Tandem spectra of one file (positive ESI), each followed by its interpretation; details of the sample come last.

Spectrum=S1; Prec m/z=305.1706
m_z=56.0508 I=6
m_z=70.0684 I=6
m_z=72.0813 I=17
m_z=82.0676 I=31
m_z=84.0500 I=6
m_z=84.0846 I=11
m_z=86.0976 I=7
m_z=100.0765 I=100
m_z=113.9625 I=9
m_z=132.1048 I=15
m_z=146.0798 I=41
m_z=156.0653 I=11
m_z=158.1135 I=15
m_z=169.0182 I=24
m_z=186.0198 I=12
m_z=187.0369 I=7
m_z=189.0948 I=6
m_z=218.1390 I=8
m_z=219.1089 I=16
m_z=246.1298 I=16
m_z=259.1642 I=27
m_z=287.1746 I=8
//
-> Small ions: 100.0765 C5H10NO+, 86.0976 C5H12N+, 72.0813 C4H10N+. Eluted at 3.3 min.

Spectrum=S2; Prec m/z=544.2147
m_z=83.0613 I=3 annotation=C4H7N2+
m_z=110.0721 I=33 annotation=C5H8N3+
m_z=143.0442 I=2
m_z=185.0538 I=7
m_z=195.0857 I=4 annotation=C7H15O6+
m_z=213.1024 I=2
m_z=276.1028 I=3 annotation=C18H14NO2+
m_z=294.1188 I=29
m_z=304.1020 I=4
m_z=322.1128 I=50
m_z=351.1324 I=2
m_z=351.1511 I=2
m_z=360.1661 I=5
m_z=361.1130 I=4
m_z=361.1360 I=2 annotation=C13H21N4O8+
m_z=379.1358 I=25 annotation=C15H19N6O6+
m_z=397.1460 I=5 annotation=C15H21N6O7+
m_z=508.1919 I=3 annotation=C24H26N7O6+
m_z=526.1974 I=26
m_z=542.4729 I=2
m_z=544.2150 I=100 annotation=C24H30N7O8+ precursor
//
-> Likely formula C24H29N7O8 ([M+H]+, ion C24H30N7O8+). Confidence 0.86. Eluted at 3.3 min.

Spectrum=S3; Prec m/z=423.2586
m_z=70.0669 I=45
m_z=84.0438 I=11 annotation=C4H6NO+
m_z=120.0772 I=10 annotation=C3H10N3O2+
m_z=126.0529 I=11 annotation=C4H6N4O+•
m_z=148.0702 I=13
m_z=183.1461 I=13
m_z=195.1115 I=10
m_z=200.0678 I=11 annotation=C7H10N3O4+
m_z=211.1402 I=15 annotation=C6H19N4O4+
m_z=213.1234 I=100 annotation=C10H17N2O3+
m_z=220.1253 I=12 annotation=C17H16+•
m_z=222.0684 I=12 annotation=C15H10O2+•
m_z=254.0010 I=13
m_z=261.1194 I=21 annotation=C9H17N4O5+
m_z=285.0724 I=13
m_z=290.1354 I=12
m_z=295.1146 I=14 annotation=C13H17N3O5+•
m_z=310.1798 I=57 annotation=C20H24NO2+
m_z=331.0768 I=14
m_z=361.1822 I=11
m_z=377.1553 I=12
m_z=405.2021 I=41
//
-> Tentative composition C21H35N4O5+. Confidence 0.59. Eluted at 3.4 min.
Structure candidates for C21H34N4O5 [M+H]+, most likely first: CCC(C)C(N)C(=O)N1CCCC1C(=O)N1CCCC1C(=O)N1CCCC1C(=O)O (in silico) (0.08); CC(C)CC(N)C(=O)N1CCCC1C(=O)N1CCCC1C(=O)N1CCCC1C(=O)O (in silico) (0.03); not listed (0.89)

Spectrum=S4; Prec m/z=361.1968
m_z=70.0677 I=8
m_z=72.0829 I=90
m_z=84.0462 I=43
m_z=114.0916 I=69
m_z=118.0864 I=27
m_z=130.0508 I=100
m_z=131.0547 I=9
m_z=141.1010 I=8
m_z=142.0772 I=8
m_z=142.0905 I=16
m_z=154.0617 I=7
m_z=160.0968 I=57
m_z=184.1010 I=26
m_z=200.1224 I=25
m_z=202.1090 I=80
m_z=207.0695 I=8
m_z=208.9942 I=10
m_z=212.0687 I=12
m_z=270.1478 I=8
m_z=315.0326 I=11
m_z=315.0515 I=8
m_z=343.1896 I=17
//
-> Small ions: 130.0508 C5H8NO3+, 118.0864 C5H12NO2+. Eluted at 3.4 min.

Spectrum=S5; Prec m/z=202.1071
m_z=55.0565 I=6
m_z=56.0543 I=12
m_z=73.0661 I=4
m_z=84.0452 I=100 annotation=C4H6NO+
m_z=86.0601 I=6 annotation=C4H8NO+
m_z=87.0440 I=4
m_z=130.0500 I=23 annotation=C5H8NO3+
//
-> Likely formula C9H15NO4 ([M+H]+, ion C9H16NO4+). Confidence 0.83. Eluted at 3.4 min.

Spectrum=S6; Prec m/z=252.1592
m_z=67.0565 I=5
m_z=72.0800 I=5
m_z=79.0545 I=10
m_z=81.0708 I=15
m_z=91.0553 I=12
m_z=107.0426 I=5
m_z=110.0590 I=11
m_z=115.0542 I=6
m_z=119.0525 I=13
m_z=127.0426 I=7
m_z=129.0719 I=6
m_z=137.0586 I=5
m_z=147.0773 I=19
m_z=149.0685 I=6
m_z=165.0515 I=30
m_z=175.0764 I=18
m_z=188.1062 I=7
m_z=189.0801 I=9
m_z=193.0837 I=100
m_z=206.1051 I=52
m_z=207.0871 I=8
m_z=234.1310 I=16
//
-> Small ions: 91.0553 C7H7+, 81.0708 C6H9+, 79.0545 C6H7+. Eluted at 3.4 min.

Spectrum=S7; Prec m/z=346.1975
m_z=55.0568 I=13
m_z=56.0513 I=6
m_z=70.0678 I=11
m_z=72.0821 I=87 annotation=C4H10N+
m_z=84.0459 I=22
m_z=86.0971 I=3
m_z=100.0767 I=4
m_z=102.0555 I=32 annotation=C4H8NO2+
m_z=118.0861 I=8 annotation=C5H12NO2+
m_z=138.0910 I=7 annotation=C8H12NO+
m_z=156.1022 I=8 annotation=C8H14NO2+
m_z=183.1136 I=39 annotation=C9H15N2O2+
m_z=194.0708 I=5
m_z=199.0667 I=21
m_z=199.1411 I=3
m_z=201.1208 I=100
m_z=203.1114 I=6
m_z=229.1186 I=99 annotation=C10H17N2O4+
m_z=247.1191 I=12 annotation=C11H19O6+
m_z=247.1316 I=5
m_z=256.1241 I=11
m_z=346.1938 I=30 annotation=C15H28N3O6+ precursor
//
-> The ion is C15H28N3O6+. Confidence 1.00. Eluted at 3.4 min.

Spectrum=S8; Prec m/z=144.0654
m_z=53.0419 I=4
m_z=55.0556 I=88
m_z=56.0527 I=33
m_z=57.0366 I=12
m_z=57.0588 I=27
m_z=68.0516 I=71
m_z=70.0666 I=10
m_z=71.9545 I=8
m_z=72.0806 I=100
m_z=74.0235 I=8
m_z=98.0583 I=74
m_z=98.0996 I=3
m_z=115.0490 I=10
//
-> The ion is C6H10NO3+. Possibly formed in the source. Eluted at 3.4 min.

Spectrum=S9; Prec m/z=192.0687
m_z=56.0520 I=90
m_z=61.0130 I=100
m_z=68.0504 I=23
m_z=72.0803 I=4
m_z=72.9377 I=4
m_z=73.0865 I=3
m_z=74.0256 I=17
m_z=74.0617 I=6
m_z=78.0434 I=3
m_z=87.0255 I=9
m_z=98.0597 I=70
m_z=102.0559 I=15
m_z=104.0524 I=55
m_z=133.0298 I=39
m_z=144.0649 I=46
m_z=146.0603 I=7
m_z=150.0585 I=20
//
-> The ion is C7H14NO3S+. Much of the strong signal is not assigned to this ion. Eluted at 3.4 min.

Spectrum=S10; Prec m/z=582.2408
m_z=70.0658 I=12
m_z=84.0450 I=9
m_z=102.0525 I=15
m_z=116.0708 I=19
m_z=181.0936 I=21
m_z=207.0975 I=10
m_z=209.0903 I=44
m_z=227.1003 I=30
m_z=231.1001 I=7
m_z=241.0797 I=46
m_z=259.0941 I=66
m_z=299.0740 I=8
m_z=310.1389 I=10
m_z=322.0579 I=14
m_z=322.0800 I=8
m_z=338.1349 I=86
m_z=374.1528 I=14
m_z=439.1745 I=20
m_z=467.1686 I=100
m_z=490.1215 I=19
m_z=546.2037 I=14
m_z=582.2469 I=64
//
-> Small ions: 116.0708 C5H10NO2+, 84.0450 C4H6NO+, 70.0658 C4H8N+. Eluted at 3.4 min.

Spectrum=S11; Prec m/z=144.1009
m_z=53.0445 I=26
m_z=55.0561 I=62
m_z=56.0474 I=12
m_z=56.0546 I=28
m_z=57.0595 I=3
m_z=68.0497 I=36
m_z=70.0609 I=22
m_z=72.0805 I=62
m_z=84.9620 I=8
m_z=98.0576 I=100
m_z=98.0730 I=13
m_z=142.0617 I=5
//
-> The ion is C7H14NO2+. Possibly formed in the source. Much of the strong signal is not assigned to this ion. Eluted at 3.4 min.

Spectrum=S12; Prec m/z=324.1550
m_z=56.0521 I=7
m_z=58.0692 I=4
m_z=69.0457 I=6 annotation=C3H5N2+
m_z=74.0612 I=34 annotation=C3H8NO+
m_z=84.0458 I=4
m_z=86.0614 I=23
m_z=96.0452 I=16 annotation=C5H6NO+
m_z=103.0569 I=14
m_z=113.0712 I=17 annotation=C5H9N2O+
m_z=120.0810 I=100 annotation=C8H10N+
m_z=131.0817 I=29 annotation=C5H11N2O2+
m_z=141.0663 I=6 annotation=C6H9N2O2+
m_z=149.0592 I=4 annotation=C9H9O2+
m_z=158.1003 I=4
m_z=159.0768 I=15 annotation=C6H11N2O3+
m_z=165.0684 I=4
m_z=166.0864 I=45 annotation=C9H12NO2+
m_z=203.1167 I=5 annotation=C12H15N2O+
m_z=221.1315 I=5
m_z=249.1243 I=5 annotation=C13H17N2O3+
m_z=267.1326 I=6 annotation=C13H19N2O4+
m_z=306.1467 I=15 annotation=C15H20N3O4+
//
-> [M+H]+ of C15H21N3O5; probably Gly-Thr-Phe, CC(O)C(NC(=O)CN)C(=O)NC(Cc1ccccc1)C(=O)O or a near isomer. Likely class: Carboxylic acids and derivatives. Confidence 0.72. Eluted at 3.4 min.
Structure candidates for C15H21N3O5 [M+H]+, most likely first: Gly-Thr-Phe, CC(O)C(NC(=O)CN)C(=O)NC(Cc1ccccc1)C(=O)O (0.72); not listed (0.28)

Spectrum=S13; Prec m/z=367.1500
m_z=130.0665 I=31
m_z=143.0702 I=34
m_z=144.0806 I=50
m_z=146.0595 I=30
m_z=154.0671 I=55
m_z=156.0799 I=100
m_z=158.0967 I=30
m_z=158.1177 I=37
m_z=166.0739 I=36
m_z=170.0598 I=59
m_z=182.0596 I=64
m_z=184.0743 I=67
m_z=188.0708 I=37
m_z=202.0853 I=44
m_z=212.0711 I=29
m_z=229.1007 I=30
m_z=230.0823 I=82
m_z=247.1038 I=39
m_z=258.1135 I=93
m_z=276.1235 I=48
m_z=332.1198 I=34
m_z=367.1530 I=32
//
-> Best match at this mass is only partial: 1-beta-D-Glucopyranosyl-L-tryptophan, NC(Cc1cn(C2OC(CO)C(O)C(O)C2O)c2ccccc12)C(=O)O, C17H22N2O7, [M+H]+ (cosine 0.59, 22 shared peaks). Small ions: 158.0967 C11H12N+, 144.0806 C10H10N+. Eluted at 3.4 min.

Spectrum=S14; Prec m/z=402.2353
m_z=72.0821 I=24
m_z=82.0685 I=4
m_z=86.0973 I=22 annotation=C5H12N+
m_z=98.0228 I=5
m_z=124.0763 I=8 annotation=C7H10NO+
m_z=127.0857 I=24
m_z=141.1013 I=33
m_z=152.0745 I=3
m_z=169.0973 I=23 annotation=C8H13N2O2+
m_z=186.1245 I=100 annotation=C8H16N3O2+
m_z=189.1230 I=18 annotation=C8H17N2O3+
m_z=195.1503 I=3
m_z=197.0932 I=5 annotation=C9H13N2O3+
m_z=209.0029 I=3
m_z=214.1191 I=47 annotation=C9H16N3O3+
m_z=217.1192 I=4 annotation=C9H17N2O4+
m_z=265.1627 I=6
m_z=268.1703 I=5
m_z=309.1958 I=3
m_z=315.0416 I=12
m_z=327.1966 I=13
m_z=361.0448 I=5
//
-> Tentative composition C17H32N5O6+. Confidence 0.51. Eluted at 3.4 min.

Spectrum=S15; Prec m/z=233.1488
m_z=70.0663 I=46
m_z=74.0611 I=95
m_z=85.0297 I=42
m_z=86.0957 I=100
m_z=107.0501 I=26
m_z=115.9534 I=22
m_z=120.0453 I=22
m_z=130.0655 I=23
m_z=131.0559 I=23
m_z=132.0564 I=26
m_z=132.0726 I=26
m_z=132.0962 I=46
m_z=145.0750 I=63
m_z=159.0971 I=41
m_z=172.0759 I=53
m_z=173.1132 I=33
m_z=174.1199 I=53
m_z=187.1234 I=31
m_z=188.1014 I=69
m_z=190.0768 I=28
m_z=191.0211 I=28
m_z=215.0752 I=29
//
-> Tentative composition C10H21N2O4+. Eluted at 3.5 min.

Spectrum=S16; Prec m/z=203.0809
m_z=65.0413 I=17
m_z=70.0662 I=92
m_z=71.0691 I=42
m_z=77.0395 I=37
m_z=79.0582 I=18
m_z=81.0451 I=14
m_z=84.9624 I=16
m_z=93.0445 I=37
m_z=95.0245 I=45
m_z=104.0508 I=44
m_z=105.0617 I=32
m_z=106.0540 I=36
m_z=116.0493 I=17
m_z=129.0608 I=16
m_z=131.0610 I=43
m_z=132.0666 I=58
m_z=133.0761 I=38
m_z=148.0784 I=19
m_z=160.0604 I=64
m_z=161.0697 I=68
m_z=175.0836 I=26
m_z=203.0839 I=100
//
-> Small ions: 133.0761 C8H9N2+, 132.0666 C5H10NO3+, 116.0493 C8H6N+, 104.0508 C7H6N+, 93.0445 C5H5N2+, 81.0451 C4H5N2+, 77.0395 C6H5+, 70.0662 C4H8N+. Eluted at 3.5 min.

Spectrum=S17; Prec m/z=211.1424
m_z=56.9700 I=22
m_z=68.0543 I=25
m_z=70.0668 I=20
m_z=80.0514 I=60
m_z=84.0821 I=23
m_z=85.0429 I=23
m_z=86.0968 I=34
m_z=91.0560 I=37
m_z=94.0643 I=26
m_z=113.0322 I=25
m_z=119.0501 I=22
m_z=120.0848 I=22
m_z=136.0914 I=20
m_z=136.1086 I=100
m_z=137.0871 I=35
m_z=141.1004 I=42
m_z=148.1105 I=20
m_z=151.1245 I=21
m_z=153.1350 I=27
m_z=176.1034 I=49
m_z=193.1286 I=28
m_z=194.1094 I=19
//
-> Small ions: 86.0968 C5H12N+. Eluted at 3.5 min.

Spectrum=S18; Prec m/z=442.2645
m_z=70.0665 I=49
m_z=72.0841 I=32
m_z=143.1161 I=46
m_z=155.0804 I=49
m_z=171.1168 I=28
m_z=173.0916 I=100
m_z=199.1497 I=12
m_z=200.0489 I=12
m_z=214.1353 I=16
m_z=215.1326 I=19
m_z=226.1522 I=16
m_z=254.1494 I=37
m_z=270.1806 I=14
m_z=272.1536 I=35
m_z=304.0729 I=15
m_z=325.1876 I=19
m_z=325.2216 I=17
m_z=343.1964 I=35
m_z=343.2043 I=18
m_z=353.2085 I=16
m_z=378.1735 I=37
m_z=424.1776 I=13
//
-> Small ions: 171.1168 C13H15+. Eluted at 3.5 min.

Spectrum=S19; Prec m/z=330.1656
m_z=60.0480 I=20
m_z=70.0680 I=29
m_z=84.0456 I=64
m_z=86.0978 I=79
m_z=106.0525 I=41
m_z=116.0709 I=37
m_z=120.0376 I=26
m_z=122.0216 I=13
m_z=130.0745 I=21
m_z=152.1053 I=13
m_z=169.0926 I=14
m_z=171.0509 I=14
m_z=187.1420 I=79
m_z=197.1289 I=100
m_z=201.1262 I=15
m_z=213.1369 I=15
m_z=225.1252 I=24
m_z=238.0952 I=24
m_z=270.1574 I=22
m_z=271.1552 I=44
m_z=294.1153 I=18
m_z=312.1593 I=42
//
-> Tentative composition C14H24N3O6+. Eluted at 3.5 min.

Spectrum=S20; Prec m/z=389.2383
m_z=55.0587 I=7
m_z=69.0719 I=9
m_z=72.0822 I=30
m_z=84.0799 I=9 annotation=C5H10N+
m_z=86.0975 I=100 annotation=C5H12N+
m_z=129.1021 I=53 annotation=C6H13N2O+
m_z=130.0828 I=18
m_z=152.0728 I=10
m_z=157.0987 I=18
m_z=162.0898 I=9
m_z=173.0943 I=8
m_z=173.1186 I=7 annotation=C9H17O3+
m_z=173.1315 I=8 annotation=C13H17+
m_z=189.1238 I=9 annotation=C8H17N2O3+
m_z=198.0737 I=8 annotation=C4H12N3O6+
m_z=215.1041 I=7 annotation=C9H15N2O4+
m_z=225.1607 I=8 annotation=C12H21N2O2+
m_z=233.1500 I=40 annotation=C10H21N2O4+
m_z=251.9706 I=7
m_z=267.9976 I=11
m_z=270.1820 I=21 annotation=C13H24N3O3+
m_z=371.1857 I=8
//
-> Tentative composition C17H33N4O6+. Confidence 0.85. Eluted at 3.5 min.

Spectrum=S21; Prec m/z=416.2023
m_z=70.0647 I=7 annotation=C4H8N+
m_z=72.0814 I=5 annotation=C4H10N+
m_z=84.0442 I=5 annotation=C4H6NO+
m_z=86.0989 I=4
m_z=98.0938 I=9
m_z=116.0696 I=11 annotation=C5H10NO2+
m_z=144.1015 I=100 annotation=C7H14NO2+
m_z=183.1456 I=4
m_z=184.1476 I=6
m_z=188.0775 I=5
m_z=197.1271 I=6
m_z=227.0960 I=11 annotation=C14H13NO2+•
m_z=273.1397 I=35
m_z=301.1297 I=21 annotation=C14H21O7+
m_z=301.1503 I=5
m_z=344.1894 I=8
m_z=398.1400 I=8
m_z=416.2051 I=12 annotation=C18H30N3O8+ precursor
//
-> Tentative composition C18H30N3O8+. Confidence 0.61. Eluted at 3.5 min.

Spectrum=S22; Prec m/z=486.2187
m_z=84.0445 I=30 annotation=C4H6NO+
m_z=86.0967 I=72 annotation=C5H12N+
m_z=129.0657 I=51 annotation=C5H9N2O2+
m_z=173.0883 I=26
m_z=187.1063 I=14
m_z=195.0760 I=14 annotation=C9H11N2O3+
m_z=197.1283 I=20 annotation=C10H17N2O2+
m_z=202.1523 I=10
m_z=212.0990 I=19
m_z=222.0863 I=11 annotation=C10H12N3O3+
m_z=225.1294 I=11
m_z=229.1508 I=35
m_z=240.0982 I=100 annotation=C10H14N3O4+
m_z=247.1284 I=92 annotation=C10H19N2O5+
m_z=283.1135 I=10 annotation=C9H19N2O8+
m_z=308.1635 I=33
m_z=325.1859 I=12
m_z=353.1698 I=34
m_z=353.1894 I=41
m_z=396.1362 I=11
m_z=422.2310 I=12
m_z=468.2131 I=12
//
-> Tentative composition C20H32N5O9+. Confidence 0.57. Eluted at 3.5 min.

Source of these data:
Source given for the study: vinegar
Mass spectrometer: Agilent 5977B,  TripleTOF5600
This injection: material: commercial vinegar
Data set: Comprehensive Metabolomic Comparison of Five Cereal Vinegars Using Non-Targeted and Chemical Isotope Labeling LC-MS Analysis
Keywords: GC-MS, LC-MS
Repository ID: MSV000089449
